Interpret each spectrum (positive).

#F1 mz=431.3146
289.2154,100% <C19H29O2+>
118.0859,62%
271.2051,37% <C19H27O+>
253.1942,28% <C19H25+>
431.3198,23% <precursor>
157.1011,8% <C12H13+>
317.1219,8%
65.9468,5%
Ion C27H43O4+, likely [M+H]+ of C27H42O4; structure open. Eluted at 5.8 min.
Possible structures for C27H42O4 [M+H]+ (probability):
  1beta-Hydroxycrabbogenin, C=C1CCC2(OC1)OC1CC3C4CCC5CC(O)CC(O)C5(C)C4CCC3(C)C1C2C: 0.15
  other: 0.85

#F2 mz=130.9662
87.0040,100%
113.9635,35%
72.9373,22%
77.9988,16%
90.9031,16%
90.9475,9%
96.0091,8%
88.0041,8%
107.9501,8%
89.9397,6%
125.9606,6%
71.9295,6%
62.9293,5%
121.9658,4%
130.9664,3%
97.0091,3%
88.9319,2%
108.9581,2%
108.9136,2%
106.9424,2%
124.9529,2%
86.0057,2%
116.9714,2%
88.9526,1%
Reads as inorganic or metal-containing ion. Eluted at 6.0 min.

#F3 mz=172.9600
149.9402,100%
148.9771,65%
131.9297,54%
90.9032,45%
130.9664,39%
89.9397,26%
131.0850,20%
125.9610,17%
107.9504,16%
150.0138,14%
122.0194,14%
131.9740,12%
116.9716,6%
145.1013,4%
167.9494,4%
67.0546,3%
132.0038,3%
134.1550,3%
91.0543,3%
Reads as inorganic or metal-containing ion. Eluted at 5.6 min.

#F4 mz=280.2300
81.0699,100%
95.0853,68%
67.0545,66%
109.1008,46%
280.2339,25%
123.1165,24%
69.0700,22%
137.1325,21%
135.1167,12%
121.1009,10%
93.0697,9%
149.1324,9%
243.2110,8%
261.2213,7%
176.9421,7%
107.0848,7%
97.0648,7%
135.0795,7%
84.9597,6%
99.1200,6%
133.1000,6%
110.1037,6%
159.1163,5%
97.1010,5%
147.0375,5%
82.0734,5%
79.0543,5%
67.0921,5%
By mass alone: 79.0543 C6H7+, 69.0700 C5H9+, 67.0545 C5H7+. No formula scored well. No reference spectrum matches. Eluted at 5.6 min.

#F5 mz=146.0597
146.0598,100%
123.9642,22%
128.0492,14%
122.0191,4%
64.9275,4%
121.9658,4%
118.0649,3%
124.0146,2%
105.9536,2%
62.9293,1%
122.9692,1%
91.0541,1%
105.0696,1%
Best ion formula, uncertain: C9H8NO+. Eluted at 5.9 min.

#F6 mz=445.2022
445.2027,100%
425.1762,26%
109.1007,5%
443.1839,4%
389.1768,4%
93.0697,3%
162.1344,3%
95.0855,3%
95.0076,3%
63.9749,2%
By mass alone: 109.1007 C8H13+, 95.0855 C7H11+, 93.0697 C7H9+. Tentative formulas, best first: C29H25N4O+ (score 0.14, explains 76%). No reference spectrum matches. Eluted at 5.8 min.

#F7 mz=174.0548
146.0598,100% <C9H8NO+ (CO lost)>
151.9371,12%
132.0443,6% <C8H6NO+ (C2H2O lost)>
92.9002,6%
133.9271,5%
149.9405,5%
118.9675,3%
90.9031,3%
147.0637,3%
131.0853,3%
150.9426,2%
132.0809,2%
133.1015,2%
128.0497,2%
131.9299,2%
91.9126,1%
150.9660,1%
132.9457,1%
[M+H]+ of C10H7NO2; best candidate, uncertain: 2-quinolinecarboxylic acid, O=C(O)c1ccc2ccccc2n1. Eluted at 5.9 min.
Possible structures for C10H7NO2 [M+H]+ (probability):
  2-quinolinecarboxylic acid, O=C(O)c1ccc2ccccc2n1: 0.68
  other: 0.32

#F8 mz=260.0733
245.0500,100% <C13H11NO2S+•>
260.0735,73% <precursor>
225.1323,63%
216.1258,30%
95.0852,8%
119.0849,6% <C9H11+>
147.1165,5%
109.1012,5%
105.0698,5% <C8H9+>
170.0769,5%
81.0699,5% <C6H9+>
197.1011,5%
168.0795,4%
149.1325,4%
121.1011,4%
246.0523,4%
217.1277,3%
161.0725,3%
175.0298,3%
67.0545,3%
175.8351,3%
83.0631,3%
52.9000,3%
Best ion formula, uncertain: C14H14NO2S+. Eluted at 5.7 min.

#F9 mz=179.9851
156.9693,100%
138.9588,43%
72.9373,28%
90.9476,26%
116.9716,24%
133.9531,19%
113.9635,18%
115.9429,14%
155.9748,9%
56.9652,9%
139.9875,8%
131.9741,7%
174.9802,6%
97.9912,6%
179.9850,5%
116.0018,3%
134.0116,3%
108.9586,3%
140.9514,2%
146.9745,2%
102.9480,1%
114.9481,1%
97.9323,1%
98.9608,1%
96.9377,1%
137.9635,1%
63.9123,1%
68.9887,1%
Reads as iron adduct ion (FeC5H6N3O+). Eluted at 5.8 min.

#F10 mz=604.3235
214.0470,100% <C10H9NNaO3+>
604.3242,17% <precursor>
413.2653,17% <C24H38NaO4+>
188.1031,5%
385.3822,4%
Ion C34H47NNaO7+, likely [M+Na]+ of C34H47NO7; structure open. A better scan would help confirm this. Eluted at 5.9 min.
Possible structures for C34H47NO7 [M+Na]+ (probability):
  CC(CCC(=O)O)C1CCC2C3C(O)CC4CC(OC(=O)CC5C(=O)Nc6ccccc65)CCC4(C)C3CC(O)C12C (in silico): 0.10
  other: 0.90

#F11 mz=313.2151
313.2146,100% <precursor>
171.1167,44% <C13H15+>
119.0854,32% <C9H11+>
266.9106,11%
248.9004,9%
157.1016,8% <C12H13+>
131.0853,8% <C10H11+>
295.2061,8% <C21H27O+ (H2O lost)>
84.9594,7%
135.0786,7%
180.9155,7%
107.0857,6% <C8H11+>
122.1027,6%
185.8726,6%
145.1009,6% <C11H13+>
174.9011,6%
90.0489,6%
Ion C21H29O2+, likely [M+H]+ of C21H28O2; structure open. Eluted at 5.8 min.
Possible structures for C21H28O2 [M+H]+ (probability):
  dydrogesterone, CC(=O)C1CCC2C3C=CC4=CC(=O)CCC4(C)C3CCC12C: 0.34
  C#CC1(O)CCC2C3CCC4=CC(O)C=CC4(C)C3CCC21C: 0.15
  COC1=CC2=CCC3C(CCC4(C)C(=O)C5CC5C34)C2(C)CC1: 0.06
  other: 0.45

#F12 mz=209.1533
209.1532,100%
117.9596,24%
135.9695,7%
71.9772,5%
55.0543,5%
Ion formula C13H21O2+; adduct and structure open. A better scan would help confirm this. Eluted at 5.7 min.

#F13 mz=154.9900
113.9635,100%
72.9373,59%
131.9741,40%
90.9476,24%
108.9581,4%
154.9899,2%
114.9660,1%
Reads as inorganic or metal-containing ion. Eluted at 5.7 min.

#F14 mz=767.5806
357.2784,100% <C24H37O2+>
358.2821,14%
339.2672,13% <C24H35O+>
215.1787,11% <C16H23+>
195.1385,7% <C12H19O2+>
135.1164,6% <C10H15+>
221.1533,6% <C14H21O2+>
161.1324,6% <C12H17+>
247.1693,5% <C16H23O2+>
149.1326,5% <C11H17+>
321.2567,5% <C24H33+>
121.1010,5% <C9H13+>
175.1480,5% <C13H19+>
107.0855,5% <C8H11+>
95.0853,4% <C7H11+>
147.1165,4% <C11H15+>
201.1637,4%
243.2101,4%
81.0698,4%
275.1989,4%
229.1949,2%
189.1634,2%
133.1009,2%
163.1475,2%
109.1008,2%
207.1380,2%
145.1015,2%
261.1860,2%
[M+H]+ of C48H78O7; a weak lead is CC(CCC(=O)OC1CCC2(C)C(CCC3C2CC(O)C2(C)C(C(C)CCC(=O)O)CCC32)C1)C1CCC2C3CCC4CC(O)CCC4(C)C3CC(O)C12C or something close to it. Likely class: Steroids and steroid derivatives. Eluted at 5.8 min.

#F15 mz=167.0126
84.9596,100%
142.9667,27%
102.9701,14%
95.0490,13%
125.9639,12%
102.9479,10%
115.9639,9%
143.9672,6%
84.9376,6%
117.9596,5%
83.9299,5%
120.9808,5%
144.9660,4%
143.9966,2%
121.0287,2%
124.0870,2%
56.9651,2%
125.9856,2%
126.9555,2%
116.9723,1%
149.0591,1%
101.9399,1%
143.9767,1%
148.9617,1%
Reads as inorganic or metal-containing ion. Eluted at 5.7 min.

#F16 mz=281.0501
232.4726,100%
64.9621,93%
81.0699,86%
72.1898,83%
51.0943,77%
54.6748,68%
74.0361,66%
Reads as siloxane background ion. A better scan would help confirm this. Eluted at 5.9 min.

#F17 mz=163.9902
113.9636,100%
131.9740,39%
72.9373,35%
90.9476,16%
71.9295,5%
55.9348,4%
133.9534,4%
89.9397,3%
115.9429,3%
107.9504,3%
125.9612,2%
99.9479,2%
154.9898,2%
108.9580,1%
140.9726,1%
Reads as inorganic or metal-containing ion. Eluted at 5.7 min.

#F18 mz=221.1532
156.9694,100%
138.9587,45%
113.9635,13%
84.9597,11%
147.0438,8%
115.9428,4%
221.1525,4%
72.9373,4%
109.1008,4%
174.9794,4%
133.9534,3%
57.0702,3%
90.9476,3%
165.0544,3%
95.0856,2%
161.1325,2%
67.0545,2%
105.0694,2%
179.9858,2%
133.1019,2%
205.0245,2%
Best ion formula, uncertain: C14H21O2+. Much of the strong signal is not assigned to this ion. Eluted at 6.0 min.

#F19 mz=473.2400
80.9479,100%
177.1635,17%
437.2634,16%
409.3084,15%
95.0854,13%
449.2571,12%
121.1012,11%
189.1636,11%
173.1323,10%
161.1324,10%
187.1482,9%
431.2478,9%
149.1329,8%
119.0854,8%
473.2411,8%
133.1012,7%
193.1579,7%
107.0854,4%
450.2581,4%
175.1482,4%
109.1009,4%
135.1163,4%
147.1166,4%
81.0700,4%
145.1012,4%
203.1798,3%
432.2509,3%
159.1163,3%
Mass differences fit HCl to 437.2634. By mass alone: 173.1323 C13H17+, 161.1324 C12H17+, 149.1329 C11H17+, 133.1012 C10H13+, 121.1012 C9H13+, 119.0854 C9H11+, 95.0854 C7H11+. No formula scored well. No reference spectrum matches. Eluted at 5.8 min.

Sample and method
Organism or sample type: Mus musculus
MS platform: Q Exactive
Study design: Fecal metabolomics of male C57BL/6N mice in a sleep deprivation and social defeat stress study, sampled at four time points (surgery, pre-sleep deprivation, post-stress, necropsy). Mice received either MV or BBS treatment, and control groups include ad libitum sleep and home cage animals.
This injection: material: stool; extract: methanol-water (1:1); method: C18 reverse phase, positive mode, Q Exactive; sleep: ad libitum; treatment: BBS (control); time: necropsy; latitude and longitude as deposited: 42.06 N, 87.67 W; strain: C57BL/6N
Project: ONR Primary - Stool
Tags: sleep, GNPS, ONR, Stool, Metabolomics
